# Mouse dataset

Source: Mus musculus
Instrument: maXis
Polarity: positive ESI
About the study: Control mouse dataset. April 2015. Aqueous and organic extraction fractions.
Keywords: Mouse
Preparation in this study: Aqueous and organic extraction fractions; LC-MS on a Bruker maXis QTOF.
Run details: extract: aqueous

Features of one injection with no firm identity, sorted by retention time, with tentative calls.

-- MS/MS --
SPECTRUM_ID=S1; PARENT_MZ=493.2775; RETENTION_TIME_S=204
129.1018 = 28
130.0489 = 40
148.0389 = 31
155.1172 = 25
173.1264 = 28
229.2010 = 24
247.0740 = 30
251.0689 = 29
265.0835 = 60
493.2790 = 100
Best ion formula, uncertain: C28H37N4O4+. This scan alone may not settle the call. Estimated probability 0.71.
Ranked candidates for C28H36N4O4 [M+H]+: O=C1C2c3cc(ccc3OC2c2ccc(O)cc2)C2CC(O)=NCCCN1CCCCNCCCN2 (22%); O=C1CC2NCCCNCCCCN(CCCN1)C(=O)C=Cc1ccc(O)c(c1)Oc1ccc2cc1 (7%); O=C1CC2NCCCNCCCCN(CCCN1)C(=O)C1c3c(cccc32)OC1c1ccc(O)cc1 (7%); O=C1CC2NCCCCNCCCN(CCCN1)C(=O)C1c3cc2ccc3OC1c1ccc(O)cc1 (4%); none of these (60%)

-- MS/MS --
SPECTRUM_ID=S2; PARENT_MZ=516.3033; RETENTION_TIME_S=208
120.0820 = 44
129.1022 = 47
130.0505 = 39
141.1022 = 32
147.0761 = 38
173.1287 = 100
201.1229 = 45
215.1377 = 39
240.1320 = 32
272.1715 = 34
By mass alone: 141.1022 C7H13N2O+, 129.1022 C6H13N2O+. No formula scored well. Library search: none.

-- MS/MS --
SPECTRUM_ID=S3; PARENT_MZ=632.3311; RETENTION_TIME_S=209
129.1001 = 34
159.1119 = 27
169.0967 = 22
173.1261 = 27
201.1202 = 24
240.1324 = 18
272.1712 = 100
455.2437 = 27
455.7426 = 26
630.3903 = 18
No formula scored well. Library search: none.

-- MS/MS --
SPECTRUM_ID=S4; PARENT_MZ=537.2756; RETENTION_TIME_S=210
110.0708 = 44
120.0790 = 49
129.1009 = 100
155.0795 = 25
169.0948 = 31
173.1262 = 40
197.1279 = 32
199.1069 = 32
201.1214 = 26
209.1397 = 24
No formula scored well. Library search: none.

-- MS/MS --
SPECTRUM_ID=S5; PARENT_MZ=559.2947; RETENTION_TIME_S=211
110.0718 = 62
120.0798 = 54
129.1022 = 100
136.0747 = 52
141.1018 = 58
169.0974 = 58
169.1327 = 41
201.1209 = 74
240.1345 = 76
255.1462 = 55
By mass alone: 129.1022 C6H13N2O+, 120.0798 C8H10N+. Commonly read as 120.0798 (phenylalanine immonium), though other structures fit. No formula scored well. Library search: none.

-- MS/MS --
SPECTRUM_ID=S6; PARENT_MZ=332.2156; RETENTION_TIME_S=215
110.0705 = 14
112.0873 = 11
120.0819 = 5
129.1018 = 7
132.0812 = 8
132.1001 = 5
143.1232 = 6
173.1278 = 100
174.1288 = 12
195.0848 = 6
Best ion formula, uncertain: C15H30N3O5+. This scan alone may not settle the call. Estimated probability 0.89.
Ranked candidates for C15H29N3O5 [M+H]+: Ser-Leu-Leu, CC(C)CC(NC(=O)C(CC(C)C)NC(=O)C(N)CO)C(=O)O (13%); Ser-Ile-Ile, CCC(C)C(NC(=O)C(NC(=O)C(N)CO)C(C)CC)C(=O)O (9%); Thr-Val-Leu, CC(C)CC(NC(=O)C(NC(=O)C(N)C(C)O)C(C)C)C(=O)O (9%); Ser-Ile-Leu, CCC(C)C(NC(=O)C(N)CO)C(=O)NC(CC(C)C)C(=O)O (5%); Ser-Leu-Ile, CCC(C)C(NC(=O)C(CC(C)C)NC(=O)C(N)CO)C(=O)O (5%); none of these (59%)

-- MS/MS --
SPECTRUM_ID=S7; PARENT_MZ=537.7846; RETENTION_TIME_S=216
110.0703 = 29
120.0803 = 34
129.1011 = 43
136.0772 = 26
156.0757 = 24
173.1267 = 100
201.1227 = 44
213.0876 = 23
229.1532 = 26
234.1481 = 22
By mass alone: 120.0803 C8H10N+, 110.0703 C5H8N3+. Commonly read as 120.0803 (phenylalanine immonium), 110.0703 (histidine immonium), though other structures fit. No formula scored well. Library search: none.

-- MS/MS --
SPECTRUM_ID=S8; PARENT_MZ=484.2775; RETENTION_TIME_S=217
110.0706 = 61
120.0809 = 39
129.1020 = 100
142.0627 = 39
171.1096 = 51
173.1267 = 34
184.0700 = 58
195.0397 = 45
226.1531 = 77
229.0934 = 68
By mass alone: 120.0809 C8H10N+. Commonly read as 120.0809 (phenylalanine immonium), though other structures fit. No formula scored well. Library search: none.

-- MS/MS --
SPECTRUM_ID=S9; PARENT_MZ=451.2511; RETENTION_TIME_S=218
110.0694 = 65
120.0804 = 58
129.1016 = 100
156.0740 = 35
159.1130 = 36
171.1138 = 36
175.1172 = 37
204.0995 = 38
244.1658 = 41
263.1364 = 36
Best ion formula, uncertain: C22H35N4O6+. This spectrum alone may not be enough to confirm it. Estimated probability 0.57.
Ranked candidates for C22H34N4O6 [M+H]+: CC(C)C(NC(=O)C(N)CO)C(=O)NC(C(=O)NC(Cc1ccccc1)C(=O)O)C(C)C (in silico) (12%); none of these (88%)

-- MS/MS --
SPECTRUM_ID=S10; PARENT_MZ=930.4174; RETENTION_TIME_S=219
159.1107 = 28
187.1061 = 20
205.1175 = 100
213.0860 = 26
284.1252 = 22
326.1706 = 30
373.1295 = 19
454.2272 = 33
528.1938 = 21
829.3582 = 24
No formula scored well. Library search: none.

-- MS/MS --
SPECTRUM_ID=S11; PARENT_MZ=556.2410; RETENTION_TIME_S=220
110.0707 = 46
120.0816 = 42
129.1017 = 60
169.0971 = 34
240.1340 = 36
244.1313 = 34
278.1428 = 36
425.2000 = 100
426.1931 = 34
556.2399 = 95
No formula scored well. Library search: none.

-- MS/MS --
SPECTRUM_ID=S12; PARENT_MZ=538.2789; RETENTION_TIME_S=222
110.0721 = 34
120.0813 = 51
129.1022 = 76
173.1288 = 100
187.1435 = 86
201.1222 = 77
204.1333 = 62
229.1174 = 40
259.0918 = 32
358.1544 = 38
By mass alone: 129.1022 C6H13N2O+, 120.0813 C8H10N+. Commonly read as 120.0813 (phenylalanine immonium), though other structures fit. No formula scored well. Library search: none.

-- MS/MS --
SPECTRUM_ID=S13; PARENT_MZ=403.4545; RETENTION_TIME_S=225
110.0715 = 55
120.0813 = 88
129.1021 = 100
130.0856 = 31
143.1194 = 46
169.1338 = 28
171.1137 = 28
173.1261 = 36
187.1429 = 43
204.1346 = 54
By mass alone: 169.1338 C9H17N2O+, 120.0813 C8H10N+. Commonly read as 120.0813 (phenylalanine immonium), though other structures fit. No formula scored well. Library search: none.

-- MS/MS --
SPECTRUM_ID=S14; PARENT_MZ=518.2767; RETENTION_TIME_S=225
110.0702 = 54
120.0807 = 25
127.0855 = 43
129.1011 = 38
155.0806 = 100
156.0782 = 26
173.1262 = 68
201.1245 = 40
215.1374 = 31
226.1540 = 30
By mass alone: 120.0807 C8H10N+, 110.0702 C5H8N3+. Commonly read as 120.0807 (phenylalanine immonium), 110.0702 (histidine immonium), though other structures fit. No formula scored well. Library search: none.

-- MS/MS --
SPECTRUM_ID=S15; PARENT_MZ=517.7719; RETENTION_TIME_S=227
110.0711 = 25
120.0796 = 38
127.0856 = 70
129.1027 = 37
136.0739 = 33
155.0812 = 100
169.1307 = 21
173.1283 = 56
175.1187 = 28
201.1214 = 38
By mass alone: 129.1027 C6H13N2O+. No formula scored well. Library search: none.
